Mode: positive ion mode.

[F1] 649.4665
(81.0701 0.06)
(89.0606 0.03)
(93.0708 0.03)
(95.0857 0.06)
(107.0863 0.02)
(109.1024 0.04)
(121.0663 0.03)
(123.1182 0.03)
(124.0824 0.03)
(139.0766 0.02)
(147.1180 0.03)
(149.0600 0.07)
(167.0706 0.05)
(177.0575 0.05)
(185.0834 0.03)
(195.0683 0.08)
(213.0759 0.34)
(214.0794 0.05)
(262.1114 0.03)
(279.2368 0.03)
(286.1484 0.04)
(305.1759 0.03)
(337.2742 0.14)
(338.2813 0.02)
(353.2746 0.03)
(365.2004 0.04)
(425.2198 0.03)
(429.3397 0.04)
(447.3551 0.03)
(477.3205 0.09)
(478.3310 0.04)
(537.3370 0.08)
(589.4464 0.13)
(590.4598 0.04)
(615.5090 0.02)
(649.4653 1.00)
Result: C36H66NaO8+; most likely C36H66O8 as [M+Na]+. No structure assigned. Likely class: Carboxylic acids and derivatives. A better scan would help confirm this. RT = 6.7 min.
Assigned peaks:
81.0701 C6H9+
93.0708 C7H9+
95.0857 C7H11+
107.0863 C8H11+
149.0600 C9H9O2+
167.0706 C9H11O3+
213.0759 C10H13O5+
305.1759 C18H25O4+
337.2742 C21H37O3+
477.3205 C26H46NaO6+ (loss of C10H20O2)
649.4653 C36H66NaO8+ (precursor)

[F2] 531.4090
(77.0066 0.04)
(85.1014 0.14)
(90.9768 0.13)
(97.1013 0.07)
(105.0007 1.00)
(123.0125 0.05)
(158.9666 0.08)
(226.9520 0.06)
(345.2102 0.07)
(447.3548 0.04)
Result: Likely CCCCCCCCCCCCOC(=O)CCSCCC(=O)OCCCCCCC(O)CCCCC or a close isomer (C30H58O5S, [M+H]+). Likely class: Carboxylic acids and derivatives. RT = 6.7 min.
Assigned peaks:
77.0066 C2H5OS+
85.1014 C6H13+
97.1013 C7H13+
105.0007 C3H5O2S+
345.2102 C18H33O4S+ (loss of C12H26O)
Candidates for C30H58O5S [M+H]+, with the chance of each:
Didodecyl 3,3'-sulphinylbispropionate, CCCCCCCCCCCCOC(=O)CC[S+]([O-])CCC(=O)OCCCCCCCCCCCC, p=20%
CCCCCCCCCCCCOC(=O)CCSCC(O)C(=O)OCCCCCCCCCCCC, p=7%
CCCCCCCCCCCCOC(=O)CCSCCC(=O)OCCCCCCCCCCCCO (in silico), p=6%
CCCCCCCCCCCCOC(=O)CCSCCC(=O)OCCCCCCC(O)CCCCC, p=5%
none of these, p=62%

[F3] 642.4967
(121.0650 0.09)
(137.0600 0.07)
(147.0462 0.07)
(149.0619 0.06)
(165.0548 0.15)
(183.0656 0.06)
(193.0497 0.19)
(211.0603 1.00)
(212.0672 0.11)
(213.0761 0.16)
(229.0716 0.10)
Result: [M+NH4]+ of C36H64O8; a weak lead is 4,6-bis(tridecoxycarbonyl)cyclohexane-1,3-dicarboxylic acid, CCCCCCCCCCCCCOC(=O)C1CC(C(=O)OCCCCCCCCCCCCC)C(C(=O)O)CC1C(=O)O or something close to it. Likely class: Carboxylic acids and derivatives. RT = 6.7 min.
Assigned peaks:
121.0650 C8H9O+
137.0600 C8H9O2+
165.0548 C9H9O3+
183.0656 C9H11O4+
193.0497 C10H9O4+
211.0603 C10H11O5+
212.0672 C10H12O5+•
213.0761 C10H13O5+
229.0716 C10H13O6+

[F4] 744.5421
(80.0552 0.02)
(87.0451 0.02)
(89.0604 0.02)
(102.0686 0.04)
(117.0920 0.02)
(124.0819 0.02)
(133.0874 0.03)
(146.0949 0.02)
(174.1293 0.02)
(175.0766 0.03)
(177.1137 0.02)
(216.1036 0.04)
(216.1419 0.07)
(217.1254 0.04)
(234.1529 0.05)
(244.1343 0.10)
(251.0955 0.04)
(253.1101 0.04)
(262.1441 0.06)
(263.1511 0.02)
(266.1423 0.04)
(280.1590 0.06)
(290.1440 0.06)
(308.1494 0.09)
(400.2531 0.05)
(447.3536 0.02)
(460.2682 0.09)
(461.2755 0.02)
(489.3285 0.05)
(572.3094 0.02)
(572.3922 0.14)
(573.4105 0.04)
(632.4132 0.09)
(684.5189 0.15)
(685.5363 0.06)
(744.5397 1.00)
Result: Neutral losses: C2H4O2 to 684.5189. Small ions: 89.0604 C4H9O2+. Formula: undetermined. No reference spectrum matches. RT = 6.7 min

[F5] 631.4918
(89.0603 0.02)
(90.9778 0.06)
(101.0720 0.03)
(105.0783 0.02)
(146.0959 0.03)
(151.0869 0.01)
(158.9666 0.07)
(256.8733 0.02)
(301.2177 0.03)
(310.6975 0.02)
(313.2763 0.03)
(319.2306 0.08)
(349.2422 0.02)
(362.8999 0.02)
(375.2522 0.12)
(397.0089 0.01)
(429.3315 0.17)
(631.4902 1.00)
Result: Ion formula probably C37H68NaO6+. A better scan would help confirm this. RT = 6.7 min

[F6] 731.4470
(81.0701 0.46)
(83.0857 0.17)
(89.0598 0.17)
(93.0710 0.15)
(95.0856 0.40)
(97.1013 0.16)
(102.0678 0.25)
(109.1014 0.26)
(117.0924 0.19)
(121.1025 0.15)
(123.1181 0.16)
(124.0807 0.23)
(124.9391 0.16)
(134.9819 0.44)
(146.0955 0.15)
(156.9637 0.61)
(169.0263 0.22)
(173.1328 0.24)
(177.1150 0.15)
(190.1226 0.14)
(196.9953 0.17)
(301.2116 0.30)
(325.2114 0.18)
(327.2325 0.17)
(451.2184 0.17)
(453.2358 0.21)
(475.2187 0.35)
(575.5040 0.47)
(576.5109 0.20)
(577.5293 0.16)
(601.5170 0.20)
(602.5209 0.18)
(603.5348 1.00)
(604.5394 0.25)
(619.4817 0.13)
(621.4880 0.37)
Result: Small ions: 173.1328 C13H17+, 109.1014 C8H13+, 97.1013 C7H13+, 95.0856 C7H11+, 89.0598 C4H9O2+, 83.0857 C6H11+, 81.0701 C6H9+. Often a marker: 89.0598 (polyethylene glycol unit); isomers are possible. Formula: undetermined. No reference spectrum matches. RT = 6.7 min

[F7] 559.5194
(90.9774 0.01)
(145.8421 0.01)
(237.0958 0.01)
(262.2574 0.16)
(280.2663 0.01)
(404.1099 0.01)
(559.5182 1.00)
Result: Ion formula probably C36H67N2O2+. A better scan would help confirm this. RT = 6.7 min

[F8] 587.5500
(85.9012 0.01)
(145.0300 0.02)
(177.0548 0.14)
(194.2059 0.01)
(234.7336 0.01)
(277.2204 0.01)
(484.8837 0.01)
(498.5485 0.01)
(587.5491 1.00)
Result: The ion is C36H72N2NaO2+. This ion alone may not settle the call. RT = 6.7 min

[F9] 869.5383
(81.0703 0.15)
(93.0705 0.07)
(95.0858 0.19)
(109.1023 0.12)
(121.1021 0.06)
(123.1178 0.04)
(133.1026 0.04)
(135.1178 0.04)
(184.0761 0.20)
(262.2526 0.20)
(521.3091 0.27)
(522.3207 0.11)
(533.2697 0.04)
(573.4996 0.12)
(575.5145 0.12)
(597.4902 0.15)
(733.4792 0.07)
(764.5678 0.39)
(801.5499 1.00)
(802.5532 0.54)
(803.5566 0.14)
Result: Small ions: 95.0858 C7H11+, 93.0705 C7H9+, 81.0703 C6H9+. Formula: undetermined. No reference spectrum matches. RT = 6.8 min

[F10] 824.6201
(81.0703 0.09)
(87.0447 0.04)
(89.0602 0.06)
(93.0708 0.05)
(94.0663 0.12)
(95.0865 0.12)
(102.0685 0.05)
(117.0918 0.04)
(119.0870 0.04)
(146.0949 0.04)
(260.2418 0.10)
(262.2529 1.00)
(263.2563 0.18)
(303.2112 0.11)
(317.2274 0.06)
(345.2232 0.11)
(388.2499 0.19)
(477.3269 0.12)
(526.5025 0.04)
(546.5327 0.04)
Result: Small ions: 89.0602 C4H9O2+, 81.0703 C6H9+. Formula: undetermined. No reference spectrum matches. RT = 6.8 min

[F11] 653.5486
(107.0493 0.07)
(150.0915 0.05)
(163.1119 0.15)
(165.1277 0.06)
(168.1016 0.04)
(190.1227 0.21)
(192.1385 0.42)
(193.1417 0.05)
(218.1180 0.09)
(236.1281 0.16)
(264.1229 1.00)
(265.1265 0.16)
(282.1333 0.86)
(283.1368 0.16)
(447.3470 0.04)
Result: Small ions: 165.1277 C11H17O+, 163.1119 C11H15O+, 150.0915 C9H12NO+, 107.0493 C7H7O+. Formula: undetermined. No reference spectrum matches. RT = 6.8 min

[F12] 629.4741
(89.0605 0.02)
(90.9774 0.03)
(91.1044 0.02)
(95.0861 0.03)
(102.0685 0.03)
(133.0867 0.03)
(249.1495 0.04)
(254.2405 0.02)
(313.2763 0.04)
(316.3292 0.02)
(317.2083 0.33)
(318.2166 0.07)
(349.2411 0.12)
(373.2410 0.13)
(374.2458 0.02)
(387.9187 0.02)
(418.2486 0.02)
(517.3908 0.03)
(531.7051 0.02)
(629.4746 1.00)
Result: Ion formula probably C37H66NaO6+. RT = 6.8 min.
Assigned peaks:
95.0861 C7H11+
249.1495 C15H21O3+
317.2083 C18H30NaO3+
517.3908 C32H53O5+ (loss of C5H13NaO)
629.4746 C37H66NaO6+ (precursor)

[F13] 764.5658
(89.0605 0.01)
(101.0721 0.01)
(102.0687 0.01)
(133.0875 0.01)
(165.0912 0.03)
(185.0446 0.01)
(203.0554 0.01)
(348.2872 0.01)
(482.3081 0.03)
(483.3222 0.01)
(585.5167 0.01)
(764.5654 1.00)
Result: Likely the lipid HexCer 36:2;O3 (C42H79NO9, [M+Na]+). A better scan would help confirm this. RT = 6.8 min.
Assigned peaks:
165.0912 C10H13O2+
185.0446 C8H9O5+
203.0554 C8H11O6+
348.2872 C20H39NNaO2+
482.3081 C24H45NNaO7+
764.5654 C42H79NNaO9+ (precursor)

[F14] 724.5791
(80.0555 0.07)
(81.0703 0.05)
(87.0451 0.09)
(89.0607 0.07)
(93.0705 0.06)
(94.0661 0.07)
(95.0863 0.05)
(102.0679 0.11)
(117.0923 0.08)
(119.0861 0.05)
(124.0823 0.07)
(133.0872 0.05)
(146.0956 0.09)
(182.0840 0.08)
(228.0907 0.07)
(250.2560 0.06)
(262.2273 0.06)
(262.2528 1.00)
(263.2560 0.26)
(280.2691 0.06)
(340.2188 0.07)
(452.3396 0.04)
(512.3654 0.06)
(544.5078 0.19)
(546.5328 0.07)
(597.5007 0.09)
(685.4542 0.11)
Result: Small ions: 93.0705 C7H9+, 81.0703 C6H9+. Formula: undetermined. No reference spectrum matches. RT = 6.8 min

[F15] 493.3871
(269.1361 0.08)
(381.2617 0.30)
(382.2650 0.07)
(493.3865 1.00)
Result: C28H54NaO5+; most likely C28H54O5 as [M+Na]+. No structure assigned. RT = 6.8 min.
Assigned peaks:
269.1361 C12H22NaO5+
381.2617 C20H38NaO5+ (loss of C8H16)
493.3865 C28H54NaO5+ (precursor)
Candidates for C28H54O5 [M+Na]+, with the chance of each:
2-ethylhexyl 6-[6-(2-ethylhexoxy)-6-oxohexoxy]hexanoate, CCCCC(CC)COC(=O)CCCCCOCCCCCC(=O)OCC(CC)CCCC, p=21%
CCCCC(CC)COC(=O)CC(OCC(CC)CCCC)C(=O)OCC(CC)CCCC (in silico), p=3%
none of these, p=76%

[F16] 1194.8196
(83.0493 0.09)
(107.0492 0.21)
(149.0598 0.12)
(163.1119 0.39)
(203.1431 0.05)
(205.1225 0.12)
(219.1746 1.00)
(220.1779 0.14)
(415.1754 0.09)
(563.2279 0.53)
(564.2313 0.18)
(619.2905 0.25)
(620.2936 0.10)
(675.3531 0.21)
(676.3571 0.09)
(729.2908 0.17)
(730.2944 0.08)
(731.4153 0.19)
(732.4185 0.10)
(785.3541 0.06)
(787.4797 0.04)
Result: Likely Antioxidant 1010, CC(C)(C)c1cc(CCC(=O)OCC(COC(=O)CCc2cc(C(C)(C)C)c(O)c(C(C)(C)C)c2)(COC(=O)CCc2cc(C(C)(C)C)c(O)c(C(C)(C)C)c2)COC(=O)CCc2cc(C(C)(C)C)c(O)c(C(C)(C)C)c2)cc(C(C)(C)C)c1O (C73H108O12, [M+NH4]+). RT = 6.8 min.
Assigned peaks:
83.0493 C5H7O+
107.0492 C7H7O+ hydroxybenzyl
149.0598 C9H9O2+
163.1119 C11H15O+
203.1431 C14H19O+
205.1225 C13H17O2+
219.1746 C15H23O+
415.1754 C23H27O7+
675.3531 C40H51O9+
729.2908 C41H45O12+
731.4153 C44H59O9+
785.3541 C45H53O12+
787.4797 C48H67O9+
Candidates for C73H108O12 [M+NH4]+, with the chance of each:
Antioxidant 1010, CC(C)(C)c1cc(CCC(=O)OCC(COC(=O)CCc2cc(C(C)(C)C)c(O)c(C(C)(C)C)c2)(COC(=O)CCc2cc(C(C)(C)C)c(O)c(C(C)(C)C)c2)COC(=O)CCc2cc(C(C)(C)C)c(O)c(C(C)(C)C)c2)cc(C(C)(C)C)c1O, p=84%
none of these, p=16%

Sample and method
Sample origin: Zea mays with Bacillus subtilis
Instrument: Q-Exactive
Preparation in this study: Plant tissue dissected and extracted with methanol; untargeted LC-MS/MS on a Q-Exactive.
This injection: material: corn plant tissue; treatment: Bacillus subtilis inoculation; extract: methanol
Data set: Corn-Bacillus Interaction V
